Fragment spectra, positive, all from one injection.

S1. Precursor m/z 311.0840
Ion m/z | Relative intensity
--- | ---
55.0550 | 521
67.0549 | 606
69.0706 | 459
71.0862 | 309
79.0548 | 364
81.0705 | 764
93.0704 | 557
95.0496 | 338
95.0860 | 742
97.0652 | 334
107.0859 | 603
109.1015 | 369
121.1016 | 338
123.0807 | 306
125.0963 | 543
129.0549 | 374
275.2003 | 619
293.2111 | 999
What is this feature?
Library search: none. No formula scored well. Low-mass fragments fit 109.1015 C8H13+, 107.0859 C8H11+, 95.0860 C7H11+, 93.0704 C7H9+, 81.0705 C6H9+, 79.0548 C6H7+, 71.0862 C5H11+, 69.0706 C5H9+, 67.0549 C5H7+, 55.0550 C4H7+. RT = 6.0 min

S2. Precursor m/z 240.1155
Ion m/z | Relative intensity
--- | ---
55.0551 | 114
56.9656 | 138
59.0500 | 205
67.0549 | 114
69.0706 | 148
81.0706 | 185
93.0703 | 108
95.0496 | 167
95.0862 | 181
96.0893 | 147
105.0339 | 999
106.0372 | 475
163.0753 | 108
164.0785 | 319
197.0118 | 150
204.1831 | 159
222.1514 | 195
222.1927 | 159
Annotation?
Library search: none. No formula scored well. Low-mass fragments fit 95.0862 C7H11+, 93.0703 C7H9+, 81.0706 C6H9+, 69.0706 C5H9+, 67.0549 C5H7+, 59.0500 C3H7O+, 55.0551 C4H7+. RT = 6.0 min

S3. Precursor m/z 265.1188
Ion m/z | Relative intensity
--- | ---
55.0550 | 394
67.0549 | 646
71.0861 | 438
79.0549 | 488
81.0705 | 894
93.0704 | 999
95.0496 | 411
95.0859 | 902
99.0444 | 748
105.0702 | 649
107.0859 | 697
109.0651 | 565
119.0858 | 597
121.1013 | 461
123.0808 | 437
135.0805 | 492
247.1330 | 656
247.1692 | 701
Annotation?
Best ion formula, uncertain: C13H17N2O4+. This scan alone may not settle the call. RT = 6.0 min.
Structure candidates for C13H16N2O4 [M+H]+, most likely first: Phenylacetylglutamine, NC(=O)CCC(NC(=O)Cc1ccccc1)C(=O)O 18%; none of these 82%
Peak assignments: 135.0805: C9H11O+; 123.0808: C8H11O+; 119.0858: C9H11+; 109.0651: C7H9O+; 107.0859: C8H11+; 105.0702: C8H9+; 99.0444: C5H7O2+; 95.0859: C7H11+; 95.0496: C6H7O+; 93.0704: C7H9+; 81.0705: C6H9+; 79.0549: C6H7+; 71.0861: C5H11+; 67.0549: C5H7+; 55.0550: C4H7+

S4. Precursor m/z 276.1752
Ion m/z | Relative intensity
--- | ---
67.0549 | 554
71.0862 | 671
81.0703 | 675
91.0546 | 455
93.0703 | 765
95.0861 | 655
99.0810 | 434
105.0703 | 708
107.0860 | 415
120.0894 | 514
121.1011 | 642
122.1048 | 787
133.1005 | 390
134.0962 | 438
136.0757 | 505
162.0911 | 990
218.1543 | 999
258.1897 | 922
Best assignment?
Best ion formula, uncertain: C20H22N+. This scan alone may not settle the call. RT = 6.0 min

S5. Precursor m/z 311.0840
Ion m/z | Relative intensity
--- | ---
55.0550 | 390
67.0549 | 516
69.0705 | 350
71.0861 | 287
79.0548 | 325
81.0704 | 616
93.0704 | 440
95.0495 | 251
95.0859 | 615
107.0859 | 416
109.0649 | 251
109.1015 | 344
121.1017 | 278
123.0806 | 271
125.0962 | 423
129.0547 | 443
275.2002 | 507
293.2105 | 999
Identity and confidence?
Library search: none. No formula scored well. Low-mass fragments fit 109.1015 C8H13+, 107.0859 C8H11+, 95.0859 C7H11+, 93.0704 C7H9+, 81.0704 C6H9+, 79.0548 C6H7+, 71.0861 C5H11+, 69.0705 C5H9+, 67.0549 C5H7+, 55.0550 C4H7+. RT = 6.0 min

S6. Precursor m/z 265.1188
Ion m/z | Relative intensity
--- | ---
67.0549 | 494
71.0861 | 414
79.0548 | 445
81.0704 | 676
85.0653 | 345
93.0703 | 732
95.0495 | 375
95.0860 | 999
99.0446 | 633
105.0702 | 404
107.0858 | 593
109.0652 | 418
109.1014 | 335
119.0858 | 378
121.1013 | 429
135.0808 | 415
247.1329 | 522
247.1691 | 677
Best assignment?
Best ion formula, uncertain: C13H17N2O4+. This scan alone may not settle the call. RT = 6.0 min.
Structure candidates for C13H16N2O4 [M+H]+, most likely first: Phenylacetylglutamine, NC(=O)CCC(NC(=O)Cc1ccccc1)C(=O)O 18%; none of these 82%
Peak assignments: 135.0808: C9H11O+; 119.0858: C9H11+; 109.1014: C8H13+; 109.0652: C7H9O+; 107.0858: C8H11+; 105.0702: C8H9+; 99.0446: C5H7O2+; 95.0860: C7H11+; 95.0495: C6H7O+; 93.0703: C7H9+; 85.0653: C5H9O+; 81.0704: C6H9+; 79.0548: C6H7+; 71.0861: C5H11+; 67.0549: C5H7+

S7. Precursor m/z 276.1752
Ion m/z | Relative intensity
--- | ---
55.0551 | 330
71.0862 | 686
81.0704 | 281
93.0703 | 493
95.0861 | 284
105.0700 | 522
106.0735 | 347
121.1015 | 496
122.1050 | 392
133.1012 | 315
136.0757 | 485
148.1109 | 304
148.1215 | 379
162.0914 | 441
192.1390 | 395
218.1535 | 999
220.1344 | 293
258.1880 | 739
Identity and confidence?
Best ion formula, uncertain: C20H22N+. This scan alone may not settle the call. RT = 6.0 min

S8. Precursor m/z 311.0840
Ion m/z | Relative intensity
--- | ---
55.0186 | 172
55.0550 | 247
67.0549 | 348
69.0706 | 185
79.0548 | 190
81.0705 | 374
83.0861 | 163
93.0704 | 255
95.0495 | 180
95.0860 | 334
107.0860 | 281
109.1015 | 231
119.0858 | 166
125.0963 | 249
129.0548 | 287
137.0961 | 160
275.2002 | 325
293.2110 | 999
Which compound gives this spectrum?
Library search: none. No formula scored well. Low-mass fragments fit 119.0858 C9H11+, 109.1015 C8H13+, 107.0860 C8H11+, 95.0860 C7H11+, 93.0704 C7H9+, 83.0861 C6H11+, 81.0705 C6H9+, 79.0548 C6H7+, 69.0706 C5H9+, 67.0549 C5H7+, 55.0550 C4H7+, 55.0186 C3H3O+. RT = 6.0 min

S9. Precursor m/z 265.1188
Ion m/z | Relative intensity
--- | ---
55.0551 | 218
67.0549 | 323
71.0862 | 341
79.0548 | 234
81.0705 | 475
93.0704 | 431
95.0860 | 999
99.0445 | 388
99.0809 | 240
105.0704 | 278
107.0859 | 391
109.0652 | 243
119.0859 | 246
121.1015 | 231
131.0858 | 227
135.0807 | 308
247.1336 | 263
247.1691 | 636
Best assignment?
Best ion formula, uncertain: C13H17N2O4+. This scan alone may not settle the call. RT = 6.0 min.
Structure candidates for C13H16N2O4 [M+H]+, most likely first: Phenylacetylglutamine, NC(=O)CCC(NC(=O)Cc1ccccc1)C(=O)O 18%; none of these 82%
Peak assignments: 135.0807: C9H11O+; 131.0858: C10H11+; 119.0859: C9H11+; 109.0652: C7H9O+; 107.0859: C8H11+; 105.0704: C8H9+; 99.0809: C6H11O+; 99.0445: C5H7O2+; 95.0860: C7H11+; 93.0704: C7H9+; 81.0705: C6H9+; 79.0548: C6H7+; 71.0862: C5H11+; 67.0549: C5H7+; 55.0551: C4H7+

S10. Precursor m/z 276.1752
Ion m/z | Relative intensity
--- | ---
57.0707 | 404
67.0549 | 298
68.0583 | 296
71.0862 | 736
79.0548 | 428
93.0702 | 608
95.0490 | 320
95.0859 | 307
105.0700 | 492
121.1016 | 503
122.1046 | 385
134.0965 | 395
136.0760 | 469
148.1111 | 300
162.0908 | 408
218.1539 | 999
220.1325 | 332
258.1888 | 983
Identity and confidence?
Best ion formula, uncertain: C20H22N+. This scan alone may not settle the call. RT = 6.0 min

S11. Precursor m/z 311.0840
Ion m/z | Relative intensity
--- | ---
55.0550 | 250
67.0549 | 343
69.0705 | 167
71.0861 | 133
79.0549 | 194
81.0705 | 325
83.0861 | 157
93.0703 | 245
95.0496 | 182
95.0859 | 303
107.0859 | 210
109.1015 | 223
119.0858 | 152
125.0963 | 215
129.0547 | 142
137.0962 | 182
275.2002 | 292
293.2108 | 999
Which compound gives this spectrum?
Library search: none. No formula scored well. Low-mass fragments fit 119.0858 C9H11+, 109.1015 C8H13+, 107.0859 C8H11+, 95.0859 C7H11+, 93.0703 C7H9+, 83.0861 C6H11+, 81.0705 C6H9+, 79.0549 C6H7+, 71.0861 C5H11+, 69.0705 C5H9+, 67.0549 C5H7+, 55.0550 C4H7+. RT = 6.0 min

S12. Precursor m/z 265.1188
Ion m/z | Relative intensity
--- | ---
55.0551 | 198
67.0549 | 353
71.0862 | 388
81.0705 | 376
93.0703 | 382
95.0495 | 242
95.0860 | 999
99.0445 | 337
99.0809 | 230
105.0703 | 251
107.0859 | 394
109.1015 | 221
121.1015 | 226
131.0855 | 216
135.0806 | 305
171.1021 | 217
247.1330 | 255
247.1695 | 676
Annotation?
Best ion formula, uncertain: C13H17N2O4+. This scan alone may not settle the call. RT = 6.0 min.
Structure candidates for C13H16N2O4 [M+H]+, most likely first: Phenylacetylglutamine, NC(=O)CCC(NC(=O)Cc1ccccc1)C(=O)O 18%; none of these 82%
Peak assignments: 171.1021: C9H15O3+; 135.0806: C9H11O+; 131.0855: C10H11+; 109.1015: C8H13+; 107.0859: C8H11+; 105.0703: C8H9+; 99.0809: C6H11O+; 99.0445: C5H7O2+; 95.0860: C7H11+; 95.0495: C6H7O+; 93.0703: C7H9+; 81.0705: C6H9+; 71.0862: C5H11+; 67.0549: C5H7+; 55.0551: C4H7+

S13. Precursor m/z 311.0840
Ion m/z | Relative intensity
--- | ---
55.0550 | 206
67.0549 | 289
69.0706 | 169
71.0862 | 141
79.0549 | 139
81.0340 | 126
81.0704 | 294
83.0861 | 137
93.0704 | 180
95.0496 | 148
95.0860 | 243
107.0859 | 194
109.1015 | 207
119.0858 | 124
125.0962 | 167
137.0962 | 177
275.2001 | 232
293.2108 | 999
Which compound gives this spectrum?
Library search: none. No formula scored well. Low-mass fragments fit 119.0858 C9H11+, 109.1015 C8H13+, 107.0859 C8H11+, 95.0860 C7H11+, 93.0704 C7H9+, 83.0861 C6H11+, 81.0704 C6H9+, 79.0549 C6H7+, 71.0862 C5H11+, 69.0706 C5H9+, 67.0549 C5H7+, 55.0550 C4H7+. RT = 6.0 min

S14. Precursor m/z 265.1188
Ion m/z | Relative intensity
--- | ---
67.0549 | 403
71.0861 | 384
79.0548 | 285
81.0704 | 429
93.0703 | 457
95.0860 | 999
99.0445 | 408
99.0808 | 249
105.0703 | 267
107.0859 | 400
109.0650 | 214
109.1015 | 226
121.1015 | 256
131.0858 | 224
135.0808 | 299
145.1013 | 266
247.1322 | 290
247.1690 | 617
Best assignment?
Best ion formula, uncertain: C13H17N2O4+. This scan alone may not settle the call. RT = 6.0 min.
Structure candidates for C13H16N2O4 [M+H]+, most likely first: Phenylacetylglutamine, NC(=O)CCC(NC(=O)Cc1ccccc1)C(=O)O 18%; none of these 82%
Peak assignments: 145.1013: C11H13+; 135.0808: C9H11O+; 131.0858: C10H11+; 109.1015: C8H13+; 109.0650: C7H9O+; 107.0859: C8H11+; 105.0703: C8H9+; 99.0808: C6H11O+; 99.0445: C5H7O2+; 95.0860: C7H11+; 93.0703: C7H9+; 81.0704: C6H9+; 79.0548: C6H7+; 71.0861: C5H11+; 67.0549: C5H7+

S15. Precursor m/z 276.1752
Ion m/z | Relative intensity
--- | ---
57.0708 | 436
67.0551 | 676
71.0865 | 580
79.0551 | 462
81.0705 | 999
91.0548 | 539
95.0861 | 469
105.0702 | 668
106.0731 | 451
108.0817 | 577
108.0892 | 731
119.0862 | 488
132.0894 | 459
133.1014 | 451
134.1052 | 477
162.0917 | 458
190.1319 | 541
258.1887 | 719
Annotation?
Best ion formula, uncertain: C20H22N+. This scan alone may not settle the call. RT = 6.0 min.
Peak assignments: 133.1014: C10H13+; 119.0862: C9H11+; 108.0817: C7H10N+; 105.0702: C8H9+; 95.0861: C7H11+; 91.0548: C7H7+; 81.0705: C6H9+; 79.0551: C6H7+; 71.0865: C5H11+; 67.0551: C5H7+; 57.0708: C4H9+

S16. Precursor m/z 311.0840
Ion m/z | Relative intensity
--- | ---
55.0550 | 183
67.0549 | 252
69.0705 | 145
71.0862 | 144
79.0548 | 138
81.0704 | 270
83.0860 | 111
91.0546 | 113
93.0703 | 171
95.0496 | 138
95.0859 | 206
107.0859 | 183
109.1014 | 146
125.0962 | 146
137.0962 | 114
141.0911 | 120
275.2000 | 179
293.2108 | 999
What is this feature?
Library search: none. No formula scored well. Low-mass fragments fit 109.1014 C8H13+, 107.0859 C8H11+, 95.0859 C7H11+, 93.0703 C7H9+, 91.0546 C7H7+, 83.0860 C6H11+, 81.0704 C6H9+, 79.0548 C6H7+, 71.0862 C5H11+, 69.0705 C5H9+, 67.0549 C5H7+, 55.0550 C4H7+. RT = 6.0 min

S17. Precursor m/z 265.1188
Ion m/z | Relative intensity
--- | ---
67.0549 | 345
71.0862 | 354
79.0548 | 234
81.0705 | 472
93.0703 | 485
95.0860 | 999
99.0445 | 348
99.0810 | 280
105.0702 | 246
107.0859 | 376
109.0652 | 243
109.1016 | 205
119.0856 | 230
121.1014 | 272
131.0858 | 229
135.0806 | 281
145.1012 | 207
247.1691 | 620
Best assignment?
Best ion formula, uncertain: C13H17N2O4+. This scan alone may not settle the call. RT = 6.0 min.
Structure candidates for C13H16N2O4 [M+H]+, most likely first: Phenylacetylglutamine, NC(=O)CCC(NC(=O)Cc1ccccc1)C(=O)O 18%; none of these 82%
Peak assignments: 145.1012: C11H13+; 135.0806: C9H11O+; 131.0858: C10H11+; 119.0856: C9H11+; 109.1016: C8H13+; 109.0652: C7H9O+; 107.0859: C8H11+; 105.0702: C8H9+; 99.0810: C6H11O+; 99.0445: C5H7O2+; 95.0860: C7H11+; 93.0703: C7H9+; 81.0705: C6H9+; 79.0548: C6H7+; 71.0862: C5H11+; 67.0549: C5H7+

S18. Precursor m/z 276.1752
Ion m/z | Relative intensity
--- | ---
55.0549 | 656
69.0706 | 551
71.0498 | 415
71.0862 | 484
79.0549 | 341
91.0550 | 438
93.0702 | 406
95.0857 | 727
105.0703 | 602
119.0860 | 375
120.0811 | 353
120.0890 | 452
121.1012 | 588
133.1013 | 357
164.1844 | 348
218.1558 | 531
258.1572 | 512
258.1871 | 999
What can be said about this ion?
Best ion formula, uncertain: C20H22N+. This scan alone may not settle the call. RT = 6.0 min.
Peak assignments: 133.1013: C10H13+; 120.0811: C8H10N+; 119.0860: C9H11+; 105.0703: C8H9+; 95.0857: C7H11+; 93.0702: C7H9+; 91.0550: C7H7+; 79.0549: C6H7+; 71.0862: C5H11+; 69.0706: C5H9+; 55.0549: C4H7+

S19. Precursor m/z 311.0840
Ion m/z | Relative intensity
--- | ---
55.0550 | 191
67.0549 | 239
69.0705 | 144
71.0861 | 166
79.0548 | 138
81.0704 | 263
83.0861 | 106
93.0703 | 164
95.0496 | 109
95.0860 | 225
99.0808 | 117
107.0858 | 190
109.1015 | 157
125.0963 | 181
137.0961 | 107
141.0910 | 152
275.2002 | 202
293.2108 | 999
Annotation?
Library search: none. No formula scored well. Low-mass fragments fit 109.1015 C8H13+, 107.0858 C8H11+, 95.0860 C7H11+, 93.0703 C7H9+, 83.0861 C6H11+, 81.0704 C6H9+, 79.0548 C6H7+, 71.0861 C5H11+, 69.0705 C5H9+, 67.0549 C5H7+, 55.0550 C4H7+. RT = 6.0 min

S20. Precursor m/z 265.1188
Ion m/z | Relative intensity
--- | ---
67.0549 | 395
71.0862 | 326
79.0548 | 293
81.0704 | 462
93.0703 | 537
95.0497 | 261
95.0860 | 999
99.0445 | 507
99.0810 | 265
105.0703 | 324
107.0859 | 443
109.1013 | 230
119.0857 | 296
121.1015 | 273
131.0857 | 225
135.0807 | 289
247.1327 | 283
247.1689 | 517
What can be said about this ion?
Best ion formula, uncertain: C13H17N2O4+. This scan alone may not settle the call. RT = 6.0 min.
Structure candidates for C13H16N2O4 [M+H]+, most likely first: Phenylacetylglutamine, NC(=O)CCC(NC(=O)Cc1ccccc1)C(=O)O 18%; none of these 82%
Peak assignments: 135.0807: C9H11O+; 131.0857: C10H11+; 119.0857: C9H11+; 109.1013: C8H13+; 107.0859: C8H11+; 105.0703: C8H9+; 99.0810: C6H11O+; 99.0445: C5H7O2+; 95.0860: C7H11+; 95.0497: C6H7O+; 93.0703: C7H9+; 81.0704: C6H9+; 79.0548: C6H7+; 71.0862: C5H11+; 67.0549: C5H7+

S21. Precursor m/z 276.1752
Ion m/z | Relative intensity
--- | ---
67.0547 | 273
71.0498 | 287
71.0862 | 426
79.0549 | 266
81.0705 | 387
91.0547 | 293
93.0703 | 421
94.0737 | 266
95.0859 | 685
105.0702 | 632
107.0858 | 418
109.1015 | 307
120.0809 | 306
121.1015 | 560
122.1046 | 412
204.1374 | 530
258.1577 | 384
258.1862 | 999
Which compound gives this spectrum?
Best ion formula, uncertain: C20H22N+. This scan alone may not settle the call. RT = 6.0 min.
Peak assignments: 120.0809: C8H10N+; 109.1015: C8H13+; 107.0858: C8H11+; 105.0702: C8H9+; 95.0859: C7H11+; 93.0703: C7H9+; 91.0547: C7H7+; 81.0705: C6H9+; 79.0549: C6H7+; 71.0862: C5H11+; 67.0547: C5H7+

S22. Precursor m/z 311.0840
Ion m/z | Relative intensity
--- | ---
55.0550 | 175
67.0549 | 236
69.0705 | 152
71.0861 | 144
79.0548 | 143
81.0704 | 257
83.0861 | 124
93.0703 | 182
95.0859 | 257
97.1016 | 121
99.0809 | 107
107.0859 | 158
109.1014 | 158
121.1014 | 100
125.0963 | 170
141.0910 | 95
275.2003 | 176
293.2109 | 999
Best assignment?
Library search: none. No formula scored well. Low-mass fragments fit 109.1014 C8H13+, 107.0859 C8H11+, 97.1016 C7H13+, 95.0859 C7H11+, 93.0703 C7H9+, 83.0861 C6H11+, 81.0704 C6H9+, 79.0548 C6H7+, 71.0861 C5H11+, 69.0705 C5H9+, 67.0549 C5H7+, 55.0550 C4H7+. RT = 6.0 min

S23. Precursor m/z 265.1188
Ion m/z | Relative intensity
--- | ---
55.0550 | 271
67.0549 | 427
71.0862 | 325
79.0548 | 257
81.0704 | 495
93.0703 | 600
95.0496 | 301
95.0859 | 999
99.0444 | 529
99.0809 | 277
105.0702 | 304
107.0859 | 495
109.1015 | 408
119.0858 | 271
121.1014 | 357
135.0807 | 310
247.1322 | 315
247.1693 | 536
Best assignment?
The ion is C13H17N2O4+. This scan alone may not settle the call. RT = 6.0 min.
Peak assignments: 135.0807: C9H11O+; 119.0858: C9H11+; 109.1015: C8H13+; 107.0859: C8H11+; 105.0702: C8H9+; 99.0809: C6H11O+; 99.0444: C5H7O2+; 95.0859: C7H11+; 95.0496: C6H7O+; 93.0703: C7H9+; 81.0704: C6H9+; 79.0548: C6H7+; 71.0862: C5H11+; 67.0549: C5H7+; 55.0550: C4H7+

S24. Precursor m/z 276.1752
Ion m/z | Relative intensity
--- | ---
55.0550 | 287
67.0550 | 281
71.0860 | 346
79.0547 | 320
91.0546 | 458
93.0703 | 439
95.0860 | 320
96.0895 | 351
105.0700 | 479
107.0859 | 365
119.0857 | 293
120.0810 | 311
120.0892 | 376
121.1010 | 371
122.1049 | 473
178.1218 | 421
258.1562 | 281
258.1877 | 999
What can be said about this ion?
Best ion formula, uncertain: C20H22N+. This scan alone may not settle the call. RT = 6.0 min.
Peak assignments: 120.0810: C8H10N+; 119.0857: C9H11+; 107.0859: C8H11+; 105.0700: C8H9+; 95.0860: C7H11+; 93.0703: C7H9+; 91.0546: C7H7+; 79.0547: C6H7+; 71.0860: C5H11+; 67.0550: C5H7+; 55.0550: C4H7+

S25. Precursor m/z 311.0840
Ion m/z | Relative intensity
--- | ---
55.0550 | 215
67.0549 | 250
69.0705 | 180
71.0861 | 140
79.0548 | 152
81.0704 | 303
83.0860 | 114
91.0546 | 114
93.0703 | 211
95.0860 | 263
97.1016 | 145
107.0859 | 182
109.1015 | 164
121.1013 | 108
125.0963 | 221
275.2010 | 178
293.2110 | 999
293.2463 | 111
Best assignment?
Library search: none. No formula scored well. Low-mass fragments fit 109.1015 C8H13+, 107.0859 C8H11+, 97.1016 C7H13+, 95.0860 C7H11+, 93.0703 C7H9+, 91.0546 C7H7+, 83.0860 C6H11+, 81.0704 C6H9+, 79.0548 C6H7+, 71.0861 C5H11+, 69.0705 C5H9+, 67.0549 C5H7+, 55.0550 C4H7+. RT = 6.0 min

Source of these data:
Source given for the study: chemicals
MS platform: Q Exactive Plus
Study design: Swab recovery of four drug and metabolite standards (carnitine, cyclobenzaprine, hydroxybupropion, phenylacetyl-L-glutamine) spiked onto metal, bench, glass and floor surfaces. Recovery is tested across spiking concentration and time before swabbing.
Run details: time: 45 min; dose: 0.01 uM; material: hydroxybupropion; setting: Metal surface
Project: Swabbing Project Massive Documents data
MassIVE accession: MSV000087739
